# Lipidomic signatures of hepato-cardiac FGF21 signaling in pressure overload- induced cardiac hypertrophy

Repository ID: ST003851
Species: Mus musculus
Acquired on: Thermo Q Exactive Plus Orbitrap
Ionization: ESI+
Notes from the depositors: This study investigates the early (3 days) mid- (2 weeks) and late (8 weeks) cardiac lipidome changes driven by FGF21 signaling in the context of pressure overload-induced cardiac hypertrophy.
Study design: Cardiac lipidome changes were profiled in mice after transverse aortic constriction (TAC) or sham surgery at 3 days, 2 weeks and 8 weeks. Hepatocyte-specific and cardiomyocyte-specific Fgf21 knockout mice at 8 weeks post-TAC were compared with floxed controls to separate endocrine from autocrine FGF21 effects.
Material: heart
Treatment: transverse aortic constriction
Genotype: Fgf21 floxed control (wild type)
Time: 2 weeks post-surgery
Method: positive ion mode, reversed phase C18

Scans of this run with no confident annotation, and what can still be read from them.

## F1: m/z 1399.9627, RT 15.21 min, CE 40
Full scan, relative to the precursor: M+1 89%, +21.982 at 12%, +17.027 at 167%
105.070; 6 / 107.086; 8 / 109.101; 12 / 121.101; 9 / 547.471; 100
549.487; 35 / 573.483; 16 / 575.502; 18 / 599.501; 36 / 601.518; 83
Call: Ion formula C77H141O17P2+; adduct and structure open. Much of the strong signal is not assigned to this ion.

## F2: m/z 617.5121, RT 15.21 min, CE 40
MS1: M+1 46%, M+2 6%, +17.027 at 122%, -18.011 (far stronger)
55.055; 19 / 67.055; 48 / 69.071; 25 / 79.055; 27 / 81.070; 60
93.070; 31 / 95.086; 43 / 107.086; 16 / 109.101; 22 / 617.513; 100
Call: Best ion formula, uncertain: C39H69O5+.

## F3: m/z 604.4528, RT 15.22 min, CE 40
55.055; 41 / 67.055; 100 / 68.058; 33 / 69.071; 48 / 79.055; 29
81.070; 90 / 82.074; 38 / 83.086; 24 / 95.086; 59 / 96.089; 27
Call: Fragments with one fitting formula: 95.086 C7H11+, 83.086 C6H11+, 81.070 C6H9+, 79.055 C6H7+, 69.071 C5H9+, 67.055 C5H7+, 55.055 C4H7+. Tentative formulas, best first: C36H62NO6+ (score 0.14, explains 70%). The spectrum may be mixed.

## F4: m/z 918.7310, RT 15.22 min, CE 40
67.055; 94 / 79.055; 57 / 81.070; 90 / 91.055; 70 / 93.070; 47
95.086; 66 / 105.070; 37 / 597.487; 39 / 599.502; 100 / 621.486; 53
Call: Fragments with one fitting formula: 105.070 C8H9+, 95.086 C7H11+, 93.070 C7H9+, 91.055 C7H7+, 81.070 C6H9+, 79.055 C6H7+, 67.055 C5H7+. The spectrum may be mixed.

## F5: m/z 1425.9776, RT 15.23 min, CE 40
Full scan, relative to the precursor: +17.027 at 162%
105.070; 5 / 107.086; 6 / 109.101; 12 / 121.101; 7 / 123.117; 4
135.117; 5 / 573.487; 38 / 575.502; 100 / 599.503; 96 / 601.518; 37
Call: Ion formula C79H143O17P2+; adduct and structure open. Much of the strong signal is not assigned to this ion.

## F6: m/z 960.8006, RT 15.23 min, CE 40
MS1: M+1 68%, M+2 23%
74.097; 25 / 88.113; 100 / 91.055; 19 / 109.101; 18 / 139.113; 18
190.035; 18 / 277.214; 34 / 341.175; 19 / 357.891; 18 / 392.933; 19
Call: Best ion formula, uncertain: C62H106NO6+. Class: Glycerolipids. Confidence 0.71.

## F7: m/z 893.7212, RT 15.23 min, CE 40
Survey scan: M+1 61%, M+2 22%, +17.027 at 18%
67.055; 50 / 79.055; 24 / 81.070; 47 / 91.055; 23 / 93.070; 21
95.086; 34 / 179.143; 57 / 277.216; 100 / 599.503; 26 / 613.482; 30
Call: Fragment formulas: 179.143 C12H19O+, 67.055 C5H7+. Best ion formula, uncertain: C55H98NaO7+.

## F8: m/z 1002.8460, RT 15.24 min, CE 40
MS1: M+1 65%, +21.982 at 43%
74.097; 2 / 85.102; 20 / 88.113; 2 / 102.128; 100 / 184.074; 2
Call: Fragments with one fitting formula: 102.128 C6H16N+, 85.102 C6H13+.

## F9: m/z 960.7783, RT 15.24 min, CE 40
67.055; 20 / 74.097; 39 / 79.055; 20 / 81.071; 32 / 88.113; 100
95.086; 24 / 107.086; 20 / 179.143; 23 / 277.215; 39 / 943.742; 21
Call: Fragments with one fitting formula: 107.086 C8H11+, 95.086 C7H11+, 88.113 C5H14N+, 81.071 C6H9+, 79.055 C6H7+, 74.097 C4H12N+, 67.055 C5H7+. The spectrum may be mixed.

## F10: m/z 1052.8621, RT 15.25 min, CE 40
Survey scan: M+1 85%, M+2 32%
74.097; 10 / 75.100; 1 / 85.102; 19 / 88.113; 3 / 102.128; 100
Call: Fragments with one fitting formula: 102.128 C6H16N+, 85.102 C6H13+, 74.097 C4H12N+.

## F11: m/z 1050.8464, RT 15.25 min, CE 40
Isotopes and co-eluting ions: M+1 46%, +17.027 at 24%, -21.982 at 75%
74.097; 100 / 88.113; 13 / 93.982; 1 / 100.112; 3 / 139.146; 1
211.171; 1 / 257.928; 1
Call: Fragments with one fitting formula: 88.113 C5H14N+, 74.097 C4H12N+.

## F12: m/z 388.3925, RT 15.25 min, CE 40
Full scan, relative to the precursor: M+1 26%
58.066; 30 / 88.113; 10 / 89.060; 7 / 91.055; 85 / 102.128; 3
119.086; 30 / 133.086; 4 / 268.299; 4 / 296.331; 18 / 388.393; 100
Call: [M]+ of C27H50N; probably N-Benzyldimethylstearyl ammonium, CCCCCCCCCCCCCCCCCC[N+](C)(C)Cc1ccccc1 or a near isomer. Class: Benzene and substituted derivatives. Confidence 0.80.
Candidates for C27H50N [M]+, with the chance of each: N-Benzyldimethylstearyl ammonium, CCCCCCCCCCCCCCCCCC[N+](C)(C)Cc1ccccc1, p=0.80 | hexadecyl-dimethyl-(1-phenylpropan-2-yl)azanium, CCCCCCCCCCCCCCCC[N+](C)(C)C(C)Cc1ccccc1, p=0.12 | other, p=0.08

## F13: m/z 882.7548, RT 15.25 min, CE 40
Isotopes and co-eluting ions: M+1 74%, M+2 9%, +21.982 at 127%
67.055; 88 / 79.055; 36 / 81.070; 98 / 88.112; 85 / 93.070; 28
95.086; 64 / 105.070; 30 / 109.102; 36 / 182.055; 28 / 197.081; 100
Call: Fragments: 197.081 C10H13O4+, 95.086 C7H11+, 81.070 C6H9+, 67.055 C5H7+. Best ion formula, uncertain: C56H100NO6+. Confidence 0.77.

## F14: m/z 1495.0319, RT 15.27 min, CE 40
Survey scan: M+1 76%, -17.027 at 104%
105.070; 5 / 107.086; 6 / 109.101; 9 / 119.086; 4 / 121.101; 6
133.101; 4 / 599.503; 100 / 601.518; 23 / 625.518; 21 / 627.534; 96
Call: Main product ions: 109.101 C8H13+, 107.086 C8H11+. Best ion formula, uncertain: C83H150NO17P2+. Much of the strong signal is not assigned to this ion.

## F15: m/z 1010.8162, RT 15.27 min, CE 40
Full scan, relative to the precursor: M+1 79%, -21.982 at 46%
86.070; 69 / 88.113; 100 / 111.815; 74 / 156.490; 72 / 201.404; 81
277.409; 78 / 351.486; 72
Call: Best ion formula, uncertain: C66H108NO6+. A better scan would help confirm this. Much of the strong signal is not assigned to this ion.

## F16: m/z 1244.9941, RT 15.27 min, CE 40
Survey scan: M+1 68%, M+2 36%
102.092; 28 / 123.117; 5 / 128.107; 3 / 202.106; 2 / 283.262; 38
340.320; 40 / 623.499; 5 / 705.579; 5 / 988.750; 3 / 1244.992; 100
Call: Fragments with one fitting formula: 123.117 C9H15+.

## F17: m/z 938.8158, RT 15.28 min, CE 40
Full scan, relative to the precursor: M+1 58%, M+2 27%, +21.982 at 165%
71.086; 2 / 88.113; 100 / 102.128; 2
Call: Best ion formula, uncertain: C60H108NO6+. Confidence 0.88.

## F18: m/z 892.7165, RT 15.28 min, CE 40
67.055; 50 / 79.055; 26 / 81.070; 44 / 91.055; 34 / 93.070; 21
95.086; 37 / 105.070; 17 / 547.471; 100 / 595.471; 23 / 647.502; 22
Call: Fragments with one fitting formula: 105.070 C8H9+, 95.086 C7H11+, 93.070 C7H9+, 91.055 C7H7+, 81.070 C6H9+, 79.055 C6H7+, 67.055 C5H7+. The spectrum may be mixed.

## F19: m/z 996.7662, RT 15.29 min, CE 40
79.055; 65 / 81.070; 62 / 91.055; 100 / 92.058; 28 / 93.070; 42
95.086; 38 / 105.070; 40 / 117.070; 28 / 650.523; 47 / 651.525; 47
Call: Fragments with one fitting formula: 117.070 C9H9+, 105.070 C8H9+, 95.086 C7H11+, 93.070 C7H9+, 91.055 C7H7+, 81.070 C6H9+, 79.055 C6H7+. The spectrum may be mixed.

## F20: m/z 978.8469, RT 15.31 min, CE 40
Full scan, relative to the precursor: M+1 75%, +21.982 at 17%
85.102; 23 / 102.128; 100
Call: Best ion formula, uncertain: C63H112NO6+. Confidence 0.84.

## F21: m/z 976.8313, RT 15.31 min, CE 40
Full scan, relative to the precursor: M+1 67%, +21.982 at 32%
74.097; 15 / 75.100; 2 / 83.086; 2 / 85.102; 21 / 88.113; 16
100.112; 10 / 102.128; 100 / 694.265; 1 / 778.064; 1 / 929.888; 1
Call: Best ion formula, uncertain: C63H110NO6+. Confidence 0.83.

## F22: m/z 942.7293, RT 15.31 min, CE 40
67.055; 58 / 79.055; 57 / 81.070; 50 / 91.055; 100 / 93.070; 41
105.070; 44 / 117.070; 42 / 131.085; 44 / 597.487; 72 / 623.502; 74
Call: Fragments with one fitting formula: 131.085 C10H11+, 117.070 C9H9+, 105.070 C8H9+, 93.070 C7H9+, 91.055 C7H7+, 81.070 C6H9+, 79.055 C6H7+, 67.055 C5H7+. The spectrum may be mixed.

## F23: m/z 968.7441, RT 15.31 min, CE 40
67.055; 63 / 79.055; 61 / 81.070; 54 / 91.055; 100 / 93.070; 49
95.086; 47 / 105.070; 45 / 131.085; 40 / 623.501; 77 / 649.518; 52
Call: Fragments with one fitting formula: 131.085 C10H11+, 105.070 C8H9+, 95.086 C7H11+, 93.070 C7H9+, 91.055 C7H7+, 81.070 C6H9+, 79.055 C6H7+, 67.055 C5H7+. The spectrum may be mixed.

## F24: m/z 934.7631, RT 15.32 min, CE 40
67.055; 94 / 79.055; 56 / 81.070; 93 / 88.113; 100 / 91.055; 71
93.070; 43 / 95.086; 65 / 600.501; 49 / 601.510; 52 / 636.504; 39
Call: Fragments with one fitting formula: 95.086 C7H11+, 93.070 C7H9+, 91.055 C7H7+, 88.113 C5H14N+, 81.070 C6H9+, 79.055 C6H7+, 67.055 C5H7+. The spectrum may be mixed.

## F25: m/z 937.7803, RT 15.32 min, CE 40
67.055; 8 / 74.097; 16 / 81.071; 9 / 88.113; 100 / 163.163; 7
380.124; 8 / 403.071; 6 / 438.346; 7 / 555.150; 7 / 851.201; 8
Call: Best ion formula, uncertain: C55H105N2O9+. Confidence 0.51. The spectrum may be mixed.

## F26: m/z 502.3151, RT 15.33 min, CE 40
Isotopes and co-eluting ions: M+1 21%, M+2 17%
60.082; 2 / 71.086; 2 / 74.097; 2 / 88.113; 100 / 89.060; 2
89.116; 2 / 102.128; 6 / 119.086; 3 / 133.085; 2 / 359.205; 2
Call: Best ion formula, uncertain: C29H44NO6+. The call may need more than this one scan. Confidence 0.77.

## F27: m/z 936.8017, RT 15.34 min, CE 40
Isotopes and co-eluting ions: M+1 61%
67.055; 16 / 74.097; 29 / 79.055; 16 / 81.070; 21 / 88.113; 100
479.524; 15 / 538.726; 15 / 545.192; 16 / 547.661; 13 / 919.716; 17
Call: Best ion formula, uncertain: C60H106NO6+. Confidence 0.67.
Candidates for C60H105NO6 [M+H]+, with the chance of each: CCCCCC=CCC=CCCCCCCCCOCC(CN1CCC2(CC1)OCCCO2)OCCOCCOC1CCC2(C)C(=CCC3C2CCC2(C)C(C(C)CCCC(C)C)CCC32)C1, p=0.09 | CCCCCC=CCC=CCCCCCCCCOCC(CN1CCC2OC(C)(C)OC2C1)OCCOCCOC1CCC2(C)C(=CCC3C2CCC2(C)C(C(C)CCCC(C)C)CCC32)C1, p=0.04 | other, p=0.87

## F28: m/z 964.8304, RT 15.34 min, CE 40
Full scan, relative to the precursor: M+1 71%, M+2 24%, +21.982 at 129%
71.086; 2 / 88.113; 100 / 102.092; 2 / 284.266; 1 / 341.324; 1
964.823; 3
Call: Best ion formula, uncertain: C62H110NO6+. Confidence 0.86.

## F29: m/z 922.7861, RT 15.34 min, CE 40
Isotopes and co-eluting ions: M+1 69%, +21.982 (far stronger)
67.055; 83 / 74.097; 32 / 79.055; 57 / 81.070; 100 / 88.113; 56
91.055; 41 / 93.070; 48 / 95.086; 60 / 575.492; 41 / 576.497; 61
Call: Peaks explained: 576.497 C36H66NO4+, 95.086 C7H11+, 81.070 C6H9+, 67.055 C5H7+. Best ion formula, uncertain: C59H104NO6+. Confidence 0.77.

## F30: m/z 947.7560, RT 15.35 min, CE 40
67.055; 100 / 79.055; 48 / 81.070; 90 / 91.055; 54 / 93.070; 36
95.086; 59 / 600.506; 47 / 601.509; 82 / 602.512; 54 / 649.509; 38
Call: Fragments with one fitting formula: 95.086 C7H11+, 93.070 C7H9+, 91.055 C7H7+, 81.070 C6H9+, 79.055 C6H7+, 67.055 C5H7+. The spectrum may be mixed.
